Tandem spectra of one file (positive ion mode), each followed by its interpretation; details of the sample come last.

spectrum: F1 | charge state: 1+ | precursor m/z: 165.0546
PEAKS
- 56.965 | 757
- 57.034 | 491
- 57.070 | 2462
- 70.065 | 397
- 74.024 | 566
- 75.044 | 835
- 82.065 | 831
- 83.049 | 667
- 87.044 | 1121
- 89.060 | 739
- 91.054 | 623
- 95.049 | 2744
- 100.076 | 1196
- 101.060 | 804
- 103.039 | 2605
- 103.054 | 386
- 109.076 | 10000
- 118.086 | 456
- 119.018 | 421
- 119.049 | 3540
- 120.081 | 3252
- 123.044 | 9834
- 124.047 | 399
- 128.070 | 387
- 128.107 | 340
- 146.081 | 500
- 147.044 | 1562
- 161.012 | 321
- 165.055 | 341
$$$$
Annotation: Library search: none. Formula: undetermined. Mass differences fit H2O to 147.044, C2H2O to 123.044, CH2O2 to 119.049. Fragments with one fitting formula: 123.044 C7H7O2+, 101.060 C5H9O2+, 100.076 C5H10NO+, 95.049 C6H7O+, 91.054 C7H7+, 89.060 C4H9O2+, 87.044 C4H7O2+, 83.049 C5H7O+, 57.070 C4H9+. It comes off at 0.4 min.

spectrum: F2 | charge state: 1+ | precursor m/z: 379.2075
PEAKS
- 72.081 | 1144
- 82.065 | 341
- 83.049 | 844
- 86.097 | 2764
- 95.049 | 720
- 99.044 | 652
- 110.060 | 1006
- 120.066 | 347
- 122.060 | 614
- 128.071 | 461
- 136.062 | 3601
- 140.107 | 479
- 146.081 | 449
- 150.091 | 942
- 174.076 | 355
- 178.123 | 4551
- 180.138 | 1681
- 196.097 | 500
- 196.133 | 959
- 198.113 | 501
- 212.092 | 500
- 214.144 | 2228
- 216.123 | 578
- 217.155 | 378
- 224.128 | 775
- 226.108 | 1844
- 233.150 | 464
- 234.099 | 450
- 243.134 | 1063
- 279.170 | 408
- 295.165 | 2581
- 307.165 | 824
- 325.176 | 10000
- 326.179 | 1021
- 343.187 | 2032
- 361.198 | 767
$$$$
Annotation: C16H31N2O8+; most likely C16H30N2O8 as [M+H]+. No structure assigned. This scan alone may not settle the call. It comes off at 0.4 min.
Peak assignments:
- 361.198: C16H29N2O7+ (loss of H2O)
- 343.187: C16H27N2O6+ (loss of 2 H2O)
- 325.176: C16H25N2O5+ (loss of 3 H2O)
- 307.165: C16H23N2O4+ (loss of H8O4)
- 295.165: C15H23N2O4+ (loss of CH8O4)
- 279.170: C15H23N2O3+
- 243.134: C11H19N2O4+
- 233.150: C10H21N2O4+
- 216.123: C10H18NO4+
- 214.144: C11H20NO3+
- 198.113: C10H16NO3+
- 196.133: C11H18NO2+
- 196.097: C10H14NO3+
- 180.138: C11H18NO+
- 178.123: C11H16NO+
- 150.091: C9H12NO+
- 146.081: C6H12NO3+
- 140.107: C8H14NO+
- 128.071: C6H10NO2+
- 122.060: C7H8NO+
- 110.060: C6H8NO+
- 99.044: C5H7O2+
- 95.049: C6H7O+
- 86.097: C5H12N+
- 83.049: C5H7O+
- 72.081: C4H10N+

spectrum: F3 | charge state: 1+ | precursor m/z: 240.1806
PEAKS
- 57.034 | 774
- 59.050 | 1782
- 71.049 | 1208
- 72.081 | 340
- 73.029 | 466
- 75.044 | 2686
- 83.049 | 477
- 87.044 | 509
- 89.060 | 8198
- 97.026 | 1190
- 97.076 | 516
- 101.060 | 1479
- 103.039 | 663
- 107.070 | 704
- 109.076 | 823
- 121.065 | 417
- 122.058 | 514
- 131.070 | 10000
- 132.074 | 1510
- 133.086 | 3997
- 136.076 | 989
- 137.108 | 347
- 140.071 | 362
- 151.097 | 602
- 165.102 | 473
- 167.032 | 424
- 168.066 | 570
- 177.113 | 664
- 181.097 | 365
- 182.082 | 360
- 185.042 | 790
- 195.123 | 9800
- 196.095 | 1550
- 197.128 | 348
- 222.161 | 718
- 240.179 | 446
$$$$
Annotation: C10H26NO5+; most likely C10H22O5 as [M+NH4]+. No structure assigned. Class: Organooxygen compounds. This scan alone may not settle the call. It comes off at 0.5 min.
Chance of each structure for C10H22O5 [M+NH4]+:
- 3,6,9,12-Tetraoxatetradecan-1-ol, CCOCCOCCOCCOCCO (39%)
- none of these (61%)
Peak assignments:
- 240.179: precursor
- 195.123: C8H19O5+ (loss of C2H7N)
- 177.113: C8H17O4+ (loss of C2H9NO)
- 151.097: C6H15O4+ (loss of C4H11NO)
- 131.070: C6H11O3+
- 121.065: C8H9O+
- 107.070: C4H11O3+
- 103.039: C4H7O3+
- 101.060: C5H9O2+
- 89.060: C4H9O2+
- 87.044: C4H7O2+
- 83.049: C5H7O+
- 75.044: C3H7O2+
- 73.029: C3H5O2+
- 71.049: C4H7O+
- 59.050: C3H7O+
- 57.034: C3H5O+

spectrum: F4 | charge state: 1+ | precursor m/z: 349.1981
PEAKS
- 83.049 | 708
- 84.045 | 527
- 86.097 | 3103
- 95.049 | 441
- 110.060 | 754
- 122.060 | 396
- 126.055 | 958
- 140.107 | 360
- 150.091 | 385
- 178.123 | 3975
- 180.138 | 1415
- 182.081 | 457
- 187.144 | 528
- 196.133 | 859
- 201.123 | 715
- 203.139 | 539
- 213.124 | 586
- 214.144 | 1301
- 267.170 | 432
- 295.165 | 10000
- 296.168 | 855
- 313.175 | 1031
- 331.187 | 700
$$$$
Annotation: Best ion formula, uncertain: C15H29N2O7+. This ion alone may not settle the call. It comes off at 0.5 min.
Peak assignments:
- 331.187: C15H27N2O6+ (loss of H2O)
- 313.175: C15H25N2O5+ (loss of 2 H2O)
- 295.165: C15H23N2O4+ (loss of 3 H2O)
- 267.170: C14H23N2O3+ (loss of CH6O4)
- 214.144: C11H20NO3+
- 213.124: C10H17N2O3+
- 203.139: C9H19N2O3+
- 201.123: C9H17N2O3+
- 196.133: C11H18NO2+
- 187.144: C9H19N2O2+
- 182.081: C9H12NO3+
- 180.138: C11H18NO+
- 178.123: C11H16NO+
- 126.055: C6H8NO2+
- 110.060: C6H8NO+
- 95.049: C6H7O+
- 86.097: C5H12N+
- 84.045: C4H6NO+
- 83.049: C5H7O+

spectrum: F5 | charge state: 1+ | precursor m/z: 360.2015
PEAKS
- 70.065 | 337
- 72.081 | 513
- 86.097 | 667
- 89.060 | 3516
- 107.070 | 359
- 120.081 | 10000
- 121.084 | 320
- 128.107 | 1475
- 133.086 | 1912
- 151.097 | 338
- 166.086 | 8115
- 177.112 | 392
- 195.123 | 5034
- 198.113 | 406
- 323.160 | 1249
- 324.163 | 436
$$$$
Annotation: Best ion formula, uncertain: C17H30NO7+. The call may need more than this one scan. It comes off at 0.5 min.
Peak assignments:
- 198.113: C10H16NO3+
- 195.123: C8H19O5+
- 166.086: C9H12NO2+
- 128.107: C7H14NO+
- 120.081: C8H10N+
- 89.060: C4H9O2+
- 86.097: C5H12N+
- 72.081: C4H10N+

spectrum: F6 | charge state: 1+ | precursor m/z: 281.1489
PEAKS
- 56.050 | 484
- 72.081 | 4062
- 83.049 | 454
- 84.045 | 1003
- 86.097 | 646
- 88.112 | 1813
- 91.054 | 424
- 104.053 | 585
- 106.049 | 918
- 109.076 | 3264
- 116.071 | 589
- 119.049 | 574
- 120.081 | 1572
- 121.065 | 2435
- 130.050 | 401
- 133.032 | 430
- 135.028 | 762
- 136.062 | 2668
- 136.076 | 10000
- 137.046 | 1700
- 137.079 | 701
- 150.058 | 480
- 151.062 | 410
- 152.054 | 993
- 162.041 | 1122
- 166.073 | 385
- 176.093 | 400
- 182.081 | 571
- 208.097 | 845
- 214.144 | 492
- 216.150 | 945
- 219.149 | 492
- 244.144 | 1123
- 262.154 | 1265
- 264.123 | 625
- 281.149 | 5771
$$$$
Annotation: C14H21N2O4+; most likely C14H20N2O4 as [M+H]+. No structure assigned. Class: Carboxylic acids and derivatives. It comes off at 0.5 min.
Chance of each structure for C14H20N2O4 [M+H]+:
- Tyrosyl-Valine, CC(C)C(NC(=O)C(N)Cc1ccc(O)cc1)C(=O)O (20%)
- Val-Tyr, CC(C)C(N)C(=O)NC(Cc1ccc(O)cc1)C(=O)O (3%)
- none of these (77%)
Peak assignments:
- 281.149: precursor
- 264.123: C14H18NO4+ (loss of NH3)
- 219.149: C13H19N2O+ (loss of CH2O3)
- 214.144: C11H20NO3+ (loss of C3HNO)
- 208.097: C11H14NO3+ (loss of C3H7NO)
- 182.081: C9H12NO3+ (loss of C5H9NO)
- 136.076: C8H10NO+
- 136.062: C7H8N2O+•
- 130.050: C5H8NO3+
- 121.065: C8H9O+
- 120.081: C8H10N+
- 119.049: C8H7O+
- 116.071: C5H10NO2+
- 109.076: C6H9N2+
- 91.054: C7H7+
- 88.112: C5H14N+
- 86.097: C5H12N+
- 84.045: C4H6NO+
- 83.049: C5H7O+
- 72.081: C4H10N+
- 56.050: C3H6N+

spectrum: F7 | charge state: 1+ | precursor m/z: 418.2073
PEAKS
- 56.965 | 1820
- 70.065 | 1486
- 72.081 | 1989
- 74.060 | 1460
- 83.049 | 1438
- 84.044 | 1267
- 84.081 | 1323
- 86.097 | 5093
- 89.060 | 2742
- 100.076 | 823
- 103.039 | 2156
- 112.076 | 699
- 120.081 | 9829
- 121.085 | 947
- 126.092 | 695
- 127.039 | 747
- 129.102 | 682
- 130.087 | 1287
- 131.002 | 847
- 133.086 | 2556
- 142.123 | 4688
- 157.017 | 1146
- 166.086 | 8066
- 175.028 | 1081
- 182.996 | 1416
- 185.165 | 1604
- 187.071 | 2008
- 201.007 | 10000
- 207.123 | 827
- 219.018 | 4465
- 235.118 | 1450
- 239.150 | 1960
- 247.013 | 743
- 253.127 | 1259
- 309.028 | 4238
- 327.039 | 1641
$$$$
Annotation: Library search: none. Formula: undetermined. Fragments with one fitting formula: 142.123 C8H16NO+, 130.087 C6H12NO2+, 129.102 C6H13N2O+, 126.092 C7H12NO+, 120.081 C8H10N+, 112.076 C6H10NO+, 103.039 C4H7O3+, 100.076 C5H10NO+, 89.060 C4H9O2+, 86.097 C5H12N+, 84.081 C5H10N+, 84.044 C4H6NO+, 83.049 C5H7O+, 74.060 C3H8NO+, 72.081 C4H10N+, 70.065 C4H8N+. Possible markers: 120.081 (phenylalanine immonium), 89.060 (polyethylene glycol unit), 86.097 (leucine or isoleucine immonium). It comes off at 0.5 min.

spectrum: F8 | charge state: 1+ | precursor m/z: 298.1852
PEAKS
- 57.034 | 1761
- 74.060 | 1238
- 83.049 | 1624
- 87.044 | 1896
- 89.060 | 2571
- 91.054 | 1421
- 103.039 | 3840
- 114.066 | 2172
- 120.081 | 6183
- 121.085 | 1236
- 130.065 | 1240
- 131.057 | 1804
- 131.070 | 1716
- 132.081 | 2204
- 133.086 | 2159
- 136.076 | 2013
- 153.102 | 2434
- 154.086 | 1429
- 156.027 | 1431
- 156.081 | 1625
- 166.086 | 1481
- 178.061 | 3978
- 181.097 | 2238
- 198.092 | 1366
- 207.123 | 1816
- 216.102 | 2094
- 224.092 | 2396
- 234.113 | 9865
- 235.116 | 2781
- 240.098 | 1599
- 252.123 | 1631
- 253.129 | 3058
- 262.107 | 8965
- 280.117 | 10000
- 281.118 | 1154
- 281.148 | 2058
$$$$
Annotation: Composition C12H28NO7+; not identified further. This scan alone may not settle the call. It comes off at 0.6 min.

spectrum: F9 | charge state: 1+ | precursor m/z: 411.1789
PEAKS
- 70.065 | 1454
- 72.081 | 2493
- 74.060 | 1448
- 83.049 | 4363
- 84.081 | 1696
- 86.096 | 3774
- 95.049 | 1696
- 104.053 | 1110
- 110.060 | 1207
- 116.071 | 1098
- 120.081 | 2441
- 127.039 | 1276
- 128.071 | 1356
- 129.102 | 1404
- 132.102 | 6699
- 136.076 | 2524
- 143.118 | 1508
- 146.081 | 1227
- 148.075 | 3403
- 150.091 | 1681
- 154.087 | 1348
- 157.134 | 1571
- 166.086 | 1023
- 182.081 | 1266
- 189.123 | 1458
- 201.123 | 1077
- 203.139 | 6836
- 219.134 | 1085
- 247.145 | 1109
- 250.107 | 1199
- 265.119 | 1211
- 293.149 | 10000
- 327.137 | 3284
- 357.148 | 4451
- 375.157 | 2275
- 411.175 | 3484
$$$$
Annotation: Best ion formula, uncertain: C19H28ClN4O4+. It comes off at 0.6 min.
Peak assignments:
- 411.175: precursor
- 375.157: C19H24ClN4O2+ (loss of 2 H2O)
- 357.148: C19H22ClN4O+ (loss of 3 H2O)
- 293.149: C15H21N2O4+
- 250.107: C13H16NO4+
- 247.145: C13H24ClO2+
- 219.134: C9H19N2O4+
- 203.139: C9H19N2O3+
- 201.123: C9H17N2O3+
- 189.123: C8H17N2O3+
- 182.081: C9H12NO3+
- 166.086: C9H12NO2+
- 157.134: C8H17N2O+
- 154.087: C8H12NO2+
- 150.091: C9H12NO+
- 148.075: C9H10NO+
- 146.081: C6H12NO3+
- 143.118: C7H15N2O+
- 136.076: C8H10NO+
- 132.102: C6H14NO2+
- 129.102: C6H13N2O+
- 128.071: C6H10NO2+
- 127.039: C6H7O3+
- 120.081: C8H10N+
- 116.071: C5H10NO2+
- 110.060: C6H8NO+
- 95.049: C6H7O+
- 86.096: C5H12N+
- 84.081: C5H10N+
- 83.049: C5H7O+
- 74.060: C3H8NO+
- 72.081: C4H10N+
- 70.065: C4H8N+

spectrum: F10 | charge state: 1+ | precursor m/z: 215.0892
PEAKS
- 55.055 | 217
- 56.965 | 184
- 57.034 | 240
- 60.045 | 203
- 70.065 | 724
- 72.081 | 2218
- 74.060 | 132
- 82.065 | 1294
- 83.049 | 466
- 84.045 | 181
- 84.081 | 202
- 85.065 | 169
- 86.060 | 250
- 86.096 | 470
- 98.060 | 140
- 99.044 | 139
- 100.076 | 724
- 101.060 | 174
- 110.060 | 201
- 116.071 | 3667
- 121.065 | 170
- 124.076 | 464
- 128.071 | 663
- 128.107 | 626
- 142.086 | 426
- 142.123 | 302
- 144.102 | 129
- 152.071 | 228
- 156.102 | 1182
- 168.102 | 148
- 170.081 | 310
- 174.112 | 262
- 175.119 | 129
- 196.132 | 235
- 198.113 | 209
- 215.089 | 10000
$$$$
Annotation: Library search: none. Formula: undetermined. Fragments with one fitting formula: 170.081 C8H12NO3+, 142.086 C7H12NO2+, 124.076 C7H10NO+, 110.060 C6H8NO+, 86.060 C4H8NO+, 84.081 C5H10N+, 82.065 C5H8N+, 72.081 C4H10N+, 70.065 C4H8N+, 60.045 C2H6NO+, 57.034 C3H5O+, 55.055 C4H7+. Possible markers: 70.065 (proline immonium). It comes off at 0.6 min.

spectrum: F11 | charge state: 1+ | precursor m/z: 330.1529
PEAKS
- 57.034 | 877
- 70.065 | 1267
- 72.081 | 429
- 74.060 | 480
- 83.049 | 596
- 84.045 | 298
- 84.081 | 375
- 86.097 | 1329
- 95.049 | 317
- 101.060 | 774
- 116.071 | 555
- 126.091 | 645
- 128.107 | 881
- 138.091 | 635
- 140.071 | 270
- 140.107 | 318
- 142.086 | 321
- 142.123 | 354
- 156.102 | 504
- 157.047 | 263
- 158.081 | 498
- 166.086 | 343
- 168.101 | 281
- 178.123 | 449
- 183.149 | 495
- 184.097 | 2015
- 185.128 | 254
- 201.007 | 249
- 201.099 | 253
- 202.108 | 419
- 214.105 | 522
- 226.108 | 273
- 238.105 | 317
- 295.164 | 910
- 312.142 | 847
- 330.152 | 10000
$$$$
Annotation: C13H25NNaO7+; most likely C13H25NO7 as [M+Na]+. No structure assigned. This ion alone may not settle the call. It comes off at 0.6 min.
Peak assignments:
- 330.152: precursor
- 312.142: C13H23NNaO6+ (loss of H2O)
- 238.105: C10H17NNaO4+ (loss of C3H8O3)
- 226.108: C11H16NO4+
- 214.105: C8H17NNaO4+
- 202.108: C9H16NO4+
- 184.097: C9H14NO3+
- 178.123: C11H16NO+
- 166.086: C9H12NO2+
- 158.081: C7H12NO3+
- 157.047: C5H10NaO4+
- 156.102: C8H14NO2+
- 142.123: C8H16NO+
- 142.086: C7H12NO2+
- 140.107: C8H14NO+
- 140.071: C7H10NO2+
- 138.091: C8H12NO+
- 128.107: C7H14NO+
- 126.091: C7H12NO+
- 116.071: C5H10NO2+
- 101.060: C5H9O2+
- 95.049: C6H7O+
- 86.097: C5H12N+
- 84.081: C5H10N+
- 84.045: C4H6NO+
- 83.049: C5H7O+
- 74.060: C3H8NO+
- 72.081: C4H10N+
- 70.065: C4H8N+
- 57.034: C3H5O+

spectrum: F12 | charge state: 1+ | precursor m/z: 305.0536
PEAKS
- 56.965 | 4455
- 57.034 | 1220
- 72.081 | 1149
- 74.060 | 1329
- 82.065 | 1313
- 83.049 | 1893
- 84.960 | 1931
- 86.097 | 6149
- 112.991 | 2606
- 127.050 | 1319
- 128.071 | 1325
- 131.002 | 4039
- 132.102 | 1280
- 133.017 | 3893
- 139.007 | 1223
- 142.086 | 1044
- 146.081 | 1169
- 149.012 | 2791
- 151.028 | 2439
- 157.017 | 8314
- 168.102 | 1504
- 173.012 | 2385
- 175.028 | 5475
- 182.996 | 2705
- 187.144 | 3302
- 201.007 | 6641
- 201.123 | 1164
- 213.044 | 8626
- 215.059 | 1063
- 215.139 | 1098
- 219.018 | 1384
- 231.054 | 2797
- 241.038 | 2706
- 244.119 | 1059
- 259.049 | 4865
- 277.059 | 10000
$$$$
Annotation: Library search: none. Formula: undetermined. Mass differences fit CO to 277.059, CH2O2 to 259.049, CH2O2 + H2O to 241.038, C2H2O3 to 231.054. Fragments with one fitting formula: 146.081 C6H12NO3+, 142.086 C7H12NO2+, 128.071 C6H10NO2+, 127.050 C5H7N2O2+, 86.097 C5H12N+, 83.049 C5H7O+, 82.065 C5H8N+, 74.060 C3H8NO+, 72.081 C4H10N+, 57.034 C3H5O+. Possible markers: 86.097 (leucine or isoleucine immonium). It comes off at 0.6 min.

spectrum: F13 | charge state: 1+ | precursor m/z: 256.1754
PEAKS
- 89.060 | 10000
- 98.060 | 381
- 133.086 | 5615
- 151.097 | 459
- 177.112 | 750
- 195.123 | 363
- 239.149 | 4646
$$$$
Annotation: [M+NH4]+ of C10H22O6; probably pentaethylene glycol, OCCOCCOCCOCCOCCO or a near isomer. Class: Organooxygen compounds. It comes off at 0.6 min.
Chance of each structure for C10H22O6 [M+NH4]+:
- pentaethylene glycol, OCCOCCOCCOCCOCCO (46%)
- none of these (54%)
Peak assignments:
- 239.149: C10H23O6+ (loss of NH3)
- 177.112: C8H17O4+ (loss of C2H9NO2)
- 151.097: C6H15O4+
- 89.060: C4H9O2+

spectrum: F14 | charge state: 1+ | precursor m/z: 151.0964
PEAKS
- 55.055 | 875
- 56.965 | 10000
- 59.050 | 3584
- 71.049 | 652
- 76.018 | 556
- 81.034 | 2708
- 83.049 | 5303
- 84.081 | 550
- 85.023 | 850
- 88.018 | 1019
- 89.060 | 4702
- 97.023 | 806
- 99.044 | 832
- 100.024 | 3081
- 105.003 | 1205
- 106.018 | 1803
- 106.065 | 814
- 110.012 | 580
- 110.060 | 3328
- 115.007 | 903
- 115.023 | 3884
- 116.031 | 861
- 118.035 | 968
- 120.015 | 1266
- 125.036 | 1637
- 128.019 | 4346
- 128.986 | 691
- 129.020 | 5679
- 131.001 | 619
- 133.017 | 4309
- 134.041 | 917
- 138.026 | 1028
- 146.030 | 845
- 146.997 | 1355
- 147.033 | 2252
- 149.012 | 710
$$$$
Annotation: C6H15O4+; most likely C6H14O4 as [M+H]+. No structure assigned. Some main peaks are unassigned, so the spectrum may be mixed. It comes off at 0.6 min.

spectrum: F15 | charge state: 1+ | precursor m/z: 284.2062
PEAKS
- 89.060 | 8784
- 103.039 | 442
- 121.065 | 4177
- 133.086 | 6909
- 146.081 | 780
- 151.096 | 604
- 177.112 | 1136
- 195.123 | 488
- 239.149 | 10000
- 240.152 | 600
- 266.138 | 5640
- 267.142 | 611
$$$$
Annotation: Tentatively 3,6,9,12,15-Pentaoxaheptadecan-1-ol, CCOCCOCCOCCOCCOCCO (C12H26O6, [M+NH4]+). Class: Organooxygen compounds. It comes off at 0.6 min.
Chance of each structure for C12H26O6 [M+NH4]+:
- 3,6,9,12,15-Pentaoxaheptadecan-1-ol, CCOCCOCCOCCOCCOCCO (52%)
- none of these (48%)
Peak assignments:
- 239.149: C10H23O6+ (loss of C2H7N)
- 195.123: C8H19O5+ (loss of C4H11NO)
- 151.096: C6H15O4+
- 121.065: C8H9O+
- 103.039: C4H7O3+
- 89.060: C4H9O2+

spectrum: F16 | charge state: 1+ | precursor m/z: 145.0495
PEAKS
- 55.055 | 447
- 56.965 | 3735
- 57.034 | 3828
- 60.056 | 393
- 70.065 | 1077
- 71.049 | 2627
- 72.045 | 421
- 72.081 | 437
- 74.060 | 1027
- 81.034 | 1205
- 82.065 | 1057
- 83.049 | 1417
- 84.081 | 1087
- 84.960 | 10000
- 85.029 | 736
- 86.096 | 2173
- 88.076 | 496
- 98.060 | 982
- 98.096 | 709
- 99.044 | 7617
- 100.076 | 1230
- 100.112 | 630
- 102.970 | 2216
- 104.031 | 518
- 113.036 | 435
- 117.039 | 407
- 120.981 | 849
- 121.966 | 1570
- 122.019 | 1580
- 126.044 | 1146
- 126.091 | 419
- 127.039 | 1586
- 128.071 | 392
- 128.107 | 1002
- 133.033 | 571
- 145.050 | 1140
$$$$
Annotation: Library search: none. Formula: undetermined. Mass differences fit H2O to 127.039, CH2O2 to 99.044, CH2O2 + H2O to 81.034, C2H2O3 to 71.049. Fragments with one fitting formula: 127.039 C6H7O3+, 99.044 C5H7O2+, 85.029 C4H5O2+, 83.049 C5H7O+, 82.065 C5H8N+, 81.034 C5H5O+, 71.049 C4H7O+, 57.034 C3H5O+. It comes off at 0.6 min.

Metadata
Sample origin: Homo sapiens
Mass spectrometer: Q Exactive
Study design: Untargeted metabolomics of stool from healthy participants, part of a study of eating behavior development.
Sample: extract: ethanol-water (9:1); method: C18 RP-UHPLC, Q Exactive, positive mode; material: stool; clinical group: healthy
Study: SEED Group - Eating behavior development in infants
Tags: Metabolomics
